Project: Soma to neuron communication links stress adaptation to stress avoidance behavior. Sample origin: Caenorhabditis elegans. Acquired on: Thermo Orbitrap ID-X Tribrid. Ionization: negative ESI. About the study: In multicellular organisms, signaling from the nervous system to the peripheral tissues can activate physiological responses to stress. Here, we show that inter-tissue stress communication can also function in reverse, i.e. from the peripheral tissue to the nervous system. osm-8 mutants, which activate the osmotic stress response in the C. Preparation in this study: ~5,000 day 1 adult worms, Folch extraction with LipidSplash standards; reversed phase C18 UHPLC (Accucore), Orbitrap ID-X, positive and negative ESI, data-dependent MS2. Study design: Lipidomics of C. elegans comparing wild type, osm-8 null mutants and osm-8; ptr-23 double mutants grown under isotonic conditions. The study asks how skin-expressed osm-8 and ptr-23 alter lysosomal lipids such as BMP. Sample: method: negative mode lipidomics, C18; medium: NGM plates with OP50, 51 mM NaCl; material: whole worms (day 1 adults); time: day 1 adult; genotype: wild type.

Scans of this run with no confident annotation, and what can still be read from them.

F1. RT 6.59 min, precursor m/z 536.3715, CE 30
82.3894 = 192
110.6483 = 220
182.4468 = 184
339.3260 = 999 C22H43O2-
536.3735 = 272 C27H55NO7P- precursor
What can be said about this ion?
Tentatively the lipid LPE 22:0 (C27H56NO7P, [M-H]-). A better scan would help confirm this. Confidence 0.63. The spectrum may be mixed.

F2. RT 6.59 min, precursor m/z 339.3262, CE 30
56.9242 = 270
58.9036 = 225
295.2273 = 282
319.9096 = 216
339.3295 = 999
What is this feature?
Tentative composition C22H43O2-. A better scan would help confirm this. The spectrum may be mixed.

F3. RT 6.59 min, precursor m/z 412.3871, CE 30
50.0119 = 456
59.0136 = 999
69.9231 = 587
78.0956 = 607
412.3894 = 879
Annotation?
Tentative composition C26H51O3-. The selected precursor is its M+1 isotope peak. The spectrum may be mixed.

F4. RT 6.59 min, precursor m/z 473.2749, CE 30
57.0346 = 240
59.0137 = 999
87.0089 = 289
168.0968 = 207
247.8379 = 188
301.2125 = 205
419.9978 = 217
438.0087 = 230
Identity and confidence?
Formula candidates: C24H41O9- 0.80. Under C24H41O9-: main product ions: 87.0089 C3H3O3-, 59.0137 C2H3O2-, 57.0346 C3H5O-. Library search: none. The spectrum may be mixed.

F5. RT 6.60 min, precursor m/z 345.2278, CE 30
57.0346 = 221 C3H5O-
59.0137 = 999 C2H3O2-
87.0088 = 245 C3H3O3-
113.0609 = 198 C6H9O2-
187.0894 = 162
250.7334 = 157
Identity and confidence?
Tentative composition C18H33O6-. Confidence 0.85. The spectrum may be mixed.

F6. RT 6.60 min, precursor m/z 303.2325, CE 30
59.0138 = 999 C2H3O2-
73.0293 = 381 C3H5O2-
87.0084 = 270
113.0614 = 289 C6H9O2-
161.8977 = 262
303.2340 = 530 C20H31O2- precursor
Annotation?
C20H31O2-; most likely C20H32O2 as [M-H]-. No structure assigned. Confidence 0.75. The spectrum may be mixed.

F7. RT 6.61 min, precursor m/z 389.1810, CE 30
53.2808 = 61
59.0137 = 999 C2H3O2-
73.7216 = 65
111.2854 = 56
132.6575 = 66
249.6230 = 55
261.0664 = 61
What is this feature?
Composition C18H29O9-; not identified further. A better scan would help confirm this. Confidence 0.96. The spectrum may be mixed.

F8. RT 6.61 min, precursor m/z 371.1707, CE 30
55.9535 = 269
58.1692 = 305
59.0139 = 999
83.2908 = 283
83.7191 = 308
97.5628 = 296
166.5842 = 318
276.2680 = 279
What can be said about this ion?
Tentative composition C18H27O8-. Some main peaks are unassigned, so the spectrum may be mixed. The spectrum may be mixed.

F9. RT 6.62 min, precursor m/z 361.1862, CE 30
53.3003 = 192
59.0139 = 999 C2H3O2-
74.8392 = 204
138.4718 = 193
Which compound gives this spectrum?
Composition C17H29O8-; not identified further. A better scan would help confirm this. Confidence 0.96. The spectrum may be mixed.

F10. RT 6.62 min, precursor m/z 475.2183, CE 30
59.0140 = 999 C2H3O2-
80.9158 = 272
87.0091 = 320 C3H3O3-
97.0659 = 302 C6H9O-
Which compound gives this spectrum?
Tentative composition C22H35O11-. This ion alone may not settle the call. Confidence 0.80. The spectrum may be mixed.

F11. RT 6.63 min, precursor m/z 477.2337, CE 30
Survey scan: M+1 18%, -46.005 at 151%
59.0138 = 999 C2H3O2-
94.8444 = 216
97.0656 = 389 C6H9O-
114.4912 = 246
Which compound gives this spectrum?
Tentative composition C22H37O11-. A better scan would help confirm this. Confidence 0.83.

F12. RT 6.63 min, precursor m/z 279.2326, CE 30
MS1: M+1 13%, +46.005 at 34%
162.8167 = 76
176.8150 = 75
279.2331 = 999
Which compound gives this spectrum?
Composition C18H31O2-; not identified further. Possibly formed in the source.

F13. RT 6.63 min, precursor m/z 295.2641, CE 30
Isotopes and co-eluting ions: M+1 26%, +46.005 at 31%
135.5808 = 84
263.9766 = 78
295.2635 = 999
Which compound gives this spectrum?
Tentative composition C19H35O2-. A better scan would help confirm this.

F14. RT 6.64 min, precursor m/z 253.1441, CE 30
127.8679 = 141
209.1547 = 999 C13H21O2- (loss of CO2)
Best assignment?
Composition C14H21O4-; not identified further. A better scan would help confirm this. Confidence 0.97. The spectrum may be mixed.

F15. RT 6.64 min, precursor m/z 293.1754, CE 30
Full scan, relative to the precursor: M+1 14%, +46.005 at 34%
65.3617 = 285
68.8693 = 287
69.9545 = 279
136.4176 = 296
193.1602 = 999 C13H21O-
249.1856 = 549 C16H25O2- (loss of CO2)
What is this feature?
Composition C17H25O4-; not identified further. Confidence 1.00.

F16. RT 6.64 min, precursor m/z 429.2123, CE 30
59.0139 = 999 C2H3O2-
70.0122 = 332
176.1992 = 261
Annotation?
Tentative composition C21H33O9-. A better scan would help confirm this. Confidence 0.81. The spectrum may be mixed.

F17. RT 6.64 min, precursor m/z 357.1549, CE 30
59.0140 = 999 C2H3O2-
65.1646 = 286
76.3778 = 275
87.0087 = 600 C3H3O3-
143.0712 = 505 C7H11O3-
Identity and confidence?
Composition C17H25O8-; not identified further. Confidence 0.96. The spectrum may be mixed.

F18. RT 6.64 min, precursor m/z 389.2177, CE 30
59.0137 = 999 C2H3O2-
73.1136 = 61
78.4099 = 49
100.9054 = 65
What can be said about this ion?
Composition C19H33O8-; not identified further. A better scan would help confirm this. Confidence 0.97. The spectrum may be mixed.

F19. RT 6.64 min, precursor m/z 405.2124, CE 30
59.0138 = 999 C2H3O2-
89.0791 = 241
138.9933 = 289
139.8188 = 227
Identity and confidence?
Tentative composition C19H33O9-. Confidence 0.76. The spectrum may be mixed.

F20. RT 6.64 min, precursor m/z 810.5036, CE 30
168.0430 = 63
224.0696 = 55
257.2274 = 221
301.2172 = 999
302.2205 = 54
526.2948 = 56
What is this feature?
Formula: undetermined. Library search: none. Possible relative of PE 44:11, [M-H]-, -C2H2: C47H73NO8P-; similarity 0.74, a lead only.

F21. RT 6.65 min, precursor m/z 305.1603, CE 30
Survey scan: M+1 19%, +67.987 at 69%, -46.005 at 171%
58.8674 = 235
59.0139 = 999 C2H3O2-
84.3153 = 282
113.0610 = 283 C6H9O2-
119.8903 = 227
153.6689 = 227
Which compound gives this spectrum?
Tentative composition C14H25O7-. Confidence 0.64.

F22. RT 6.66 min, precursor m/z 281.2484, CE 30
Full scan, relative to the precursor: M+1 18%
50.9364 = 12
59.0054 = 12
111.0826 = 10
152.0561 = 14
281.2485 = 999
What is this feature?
Composition C18H33O2-; not identified further. A better scan would help confirm this.

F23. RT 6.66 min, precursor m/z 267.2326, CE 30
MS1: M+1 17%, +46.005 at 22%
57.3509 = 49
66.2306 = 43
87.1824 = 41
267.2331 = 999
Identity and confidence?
Composition C17H31O2-; not identified further. A better scan would help confirm this.

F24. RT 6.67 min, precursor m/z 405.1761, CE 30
51.5593 = 221
57.0346 = 271 C3H5O-
59.0138 = 999 C2H3O2-
60.8320 = 185
62.2359 = 187
77.3945 = 175
131.4718 = 167
253.7300 = 198
Best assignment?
Tentative composition C18H29O10-. Confidence 0.90. The spectrum may be mixed.

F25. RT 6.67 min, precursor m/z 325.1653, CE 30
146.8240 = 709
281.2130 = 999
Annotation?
Tentative composition C17H25O6-. This ion alone may not settle the call. The spectrum may be mixed.

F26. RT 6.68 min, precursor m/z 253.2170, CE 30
54.7509 = 103
75.1594 = 121
171.1030 = 121
209.1549 = 842 C13H21O2- (loss of C3H8)
253.2169 = 999 C16H29O2- precursor
Identity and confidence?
Probably FA 16:1, C16H30O2, as [M-H]-. Confidence 0.71. The spectrum may be mixed.

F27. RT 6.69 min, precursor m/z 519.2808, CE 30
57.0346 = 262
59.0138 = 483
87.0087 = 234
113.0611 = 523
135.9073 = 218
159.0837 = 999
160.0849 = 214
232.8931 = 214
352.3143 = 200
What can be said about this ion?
Tentative composition C25H43O11-. This ion alone may not settle the call. Some main peaks are unassigned, so the spectrum may be mixed. The spectrum may be mixed.

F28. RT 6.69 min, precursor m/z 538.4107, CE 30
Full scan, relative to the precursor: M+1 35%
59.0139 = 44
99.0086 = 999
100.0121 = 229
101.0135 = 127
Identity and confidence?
Formula candidates: C31H56NO6- 0.77. Under C31H56NO6-: fragment formulas: 99.0086 C4H3O3-, 59.0139 C2H3O2-. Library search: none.

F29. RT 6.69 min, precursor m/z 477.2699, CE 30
51.0582 = 172
57.0348 = 194 C3H5O-
59.0138 = 999 C2H3O2-
97.0663 = 212 C6H9O-
113.0609 = 206 C6H9O2-
131.0243 = 175
219.0596 = 166
219.1842 = 162
230.8460 = 171
268.0141 = 152
What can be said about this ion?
Tentative composition C23H41O10-. A better scan would help confirm this. Confidence 0.75. The spectrum may be mixed.

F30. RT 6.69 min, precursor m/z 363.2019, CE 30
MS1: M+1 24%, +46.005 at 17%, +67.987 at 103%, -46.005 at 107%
53.0090 = 220
59.0137 = 999 C2H3O2-
73.0345 = 239
99.0453 = 293 C5H7O2-
111.0458 = 271 C6H7O2-
113.0608 = 531 C6H9O2-
116.1060 = 206
180.0037 = 233
What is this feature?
Tentative composition C17H31O8-. Confidence 0.69.

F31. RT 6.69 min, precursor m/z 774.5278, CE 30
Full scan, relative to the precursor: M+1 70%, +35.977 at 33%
137.0984 = 227
140.0126 = 287 C2H7NO4P-
171.1032 = 424 C9H15O3-
281.2476 = 999 C18H33O2-
291.1971 = 470 C18H27O3-
295.2285 = 902 C18H31O3-
309.2103 = 501 C21H27NO-•
464.3185 = 341
666.5390 = 247
774.5377 = 259 C41H77NO10P- precursor
Identity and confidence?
Tentatively the lipid PE 36:2;O2 (C41H78NO10P, [M-H]-). Confidence 0.56.

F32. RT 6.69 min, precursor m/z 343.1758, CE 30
59.0138 = 999 C2H3O2-
87.0086 = 384 C3H3O3-
87.0458 = 193 C4H7O2-
97.0663 = 207 C6H9O-
232.8742 = 191
283.2657 = 276
323.0078 = 195
Annotation?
Composition C17H27O7-; not identified further. A better scan would help confirm this. Confidence 0.94. The spectrum may be mixed.

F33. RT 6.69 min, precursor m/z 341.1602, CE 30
59.0138 = 999 C2H3O2-
87.0090 = 526 C3H3O3-
113.0606 = 515 C6H9O2-
259.1183 = 527 C12H19O6- (loss of C5H6O)
323.2259 = 791
Which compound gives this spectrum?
Tentative composition C17H25O7-. Confidence 0.62. The spectrum may be mixed.

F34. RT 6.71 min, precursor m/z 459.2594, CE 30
59.0139 = 999 C2H3O2-
113.0606 = 485 C6H9O2-
198.8654 = 266
What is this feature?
Tentative composition C23H39O9-. Confidence 0.51. The spectrum may be mixed.
